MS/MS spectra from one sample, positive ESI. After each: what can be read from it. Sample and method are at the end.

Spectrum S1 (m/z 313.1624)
{"m_z": [95.085, 97.063, 107.085, 109.100, 111.078, 123.079, 137.095, 151.111, 175.111, 181.082], "relInt": [295, 367, 308, 307, 270, 999, 379, 272, 250, 471], "ann": ["C7H11+", "C6H9O+", "C8H11+", "C8H13+", "C7H11O+", "", "C9H13O+", "C10H15O+", "C12H15O+", ""]}
-> Ion formula probably C14H26NaO6+. This ion alone may not settle the call. Estimated probability 0.61. RT 11.3 min.

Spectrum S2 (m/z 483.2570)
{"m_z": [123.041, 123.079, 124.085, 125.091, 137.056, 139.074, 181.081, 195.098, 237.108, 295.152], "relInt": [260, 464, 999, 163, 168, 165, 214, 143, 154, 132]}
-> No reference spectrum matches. No confident formula. By mass alone: 124.085 C6H10N3+. RT 11.3 min.

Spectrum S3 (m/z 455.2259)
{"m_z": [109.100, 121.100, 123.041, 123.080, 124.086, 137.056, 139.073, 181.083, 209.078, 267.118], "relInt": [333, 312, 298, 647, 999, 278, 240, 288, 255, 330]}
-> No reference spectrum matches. No confident formula. By mass alone: 121.100 C9H13+, 109.100 C8H13+. RT 11.3 min.

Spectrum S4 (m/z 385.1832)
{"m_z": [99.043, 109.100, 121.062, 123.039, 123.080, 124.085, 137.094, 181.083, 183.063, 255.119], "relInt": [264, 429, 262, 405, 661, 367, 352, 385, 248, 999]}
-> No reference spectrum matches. Formula candidates: C17H30NaO8+, score 0.13. By mass alone: 124.085 C6H10N3+, 109.100 C8H13+. RT 11.4 min.

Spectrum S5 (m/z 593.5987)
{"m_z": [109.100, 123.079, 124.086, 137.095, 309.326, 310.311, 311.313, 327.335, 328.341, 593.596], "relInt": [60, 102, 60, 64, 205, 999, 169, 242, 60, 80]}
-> The ion is C38H77N2O2+. This scan alone may not settle the call. RT 11.5 min.

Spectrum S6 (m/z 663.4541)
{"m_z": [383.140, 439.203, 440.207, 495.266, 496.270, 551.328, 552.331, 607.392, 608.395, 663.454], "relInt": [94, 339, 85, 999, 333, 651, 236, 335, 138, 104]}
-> The ion is C42H64O4P+. RT 11.6 min.

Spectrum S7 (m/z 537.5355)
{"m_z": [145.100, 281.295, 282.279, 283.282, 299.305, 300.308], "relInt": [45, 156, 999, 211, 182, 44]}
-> The ion is C34H69N2O2+. RT 11.8 min.

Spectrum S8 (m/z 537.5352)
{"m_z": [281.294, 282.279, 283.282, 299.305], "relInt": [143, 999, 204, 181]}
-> The ion is C34H69N2O2+. RT 11.8 min.

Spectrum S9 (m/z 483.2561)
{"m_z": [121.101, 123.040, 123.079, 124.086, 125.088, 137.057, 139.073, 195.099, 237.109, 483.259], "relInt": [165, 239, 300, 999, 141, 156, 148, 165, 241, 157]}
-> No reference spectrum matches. Formula candidates: C23H40NaO9+, score 0.13. By mass alone: 121.101 C9H13+. RT 11.8 min.

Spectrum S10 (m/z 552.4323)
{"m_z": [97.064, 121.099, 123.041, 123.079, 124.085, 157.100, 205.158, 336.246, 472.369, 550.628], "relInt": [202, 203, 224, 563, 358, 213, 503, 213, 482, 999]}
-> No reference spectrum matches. No confident formula. By mass alone: 157.100 C12H13+, 124.085 C6H10N3+, 121.099 C9H13+. RT 11.9 min.

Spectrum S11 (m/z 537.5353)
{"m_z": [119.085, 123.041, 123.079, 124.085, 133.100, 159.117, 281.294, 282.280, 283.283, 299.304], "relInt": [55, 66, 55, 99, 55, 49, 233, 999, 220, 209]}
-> The ion is C34H69N2O2+. This scan alone may not settle the call. RT 12.0 min.

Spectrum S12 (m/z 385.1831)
{"m_z": [121.061, 123.040, 125.020, 179.068, 181.083, 183.062, 195.098, 197.081, 225.072, 255.118], "relInt": [246, 583, 165, 192, 423, 564, 187, 189, 170, 999], "ann": ["C6H10NaO+", "", "C4H6NaO3+", "C10H11O3+", "", "C7H12NaO4+", "", "", "C9H14NaO5+", ""]}
-> Ion formula probably C17H30NaO8+. Estimated probability 0.60. RT 12.3 min.

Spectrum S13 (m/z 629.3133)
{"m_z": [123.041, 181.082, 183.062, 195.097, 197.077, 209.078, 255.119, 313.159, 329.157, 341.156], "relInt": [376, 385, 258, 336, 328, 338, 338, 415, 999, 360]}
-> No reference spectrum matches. Formula candidates: C29H50NaO13+, score 0.13. RT 12.5 min.

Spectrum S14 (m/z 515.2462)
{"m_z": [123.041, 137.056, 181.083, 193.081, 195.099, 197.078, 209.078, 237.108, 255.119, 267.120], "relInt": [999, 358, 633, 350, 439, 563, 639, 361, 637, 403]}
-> Ion formula probably C21H35N6O9+. The call may need more than this one scan. Estimated probability 0.58. RT 12.5 min.

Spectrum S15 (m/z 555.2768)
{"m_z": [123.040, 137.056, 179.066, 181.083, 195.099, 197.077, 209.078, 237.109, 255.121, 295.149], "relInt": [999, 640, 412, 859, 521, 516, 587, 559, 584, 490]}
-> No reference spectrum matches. Formula candidates: C26H44NaO11+, score 0.13. RT 12.6 min.

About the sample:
Source given for the study: Homo sapiens
Acquired on: maXis
Study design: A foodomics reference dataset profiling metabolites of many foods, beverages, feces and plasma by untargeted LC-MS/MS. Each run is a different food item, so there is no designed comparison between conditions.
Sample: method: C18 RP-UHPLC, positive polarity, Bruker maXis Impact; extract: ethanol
Data set: CIAO C18-LC-MS/MS Positive Polarity
MassIVE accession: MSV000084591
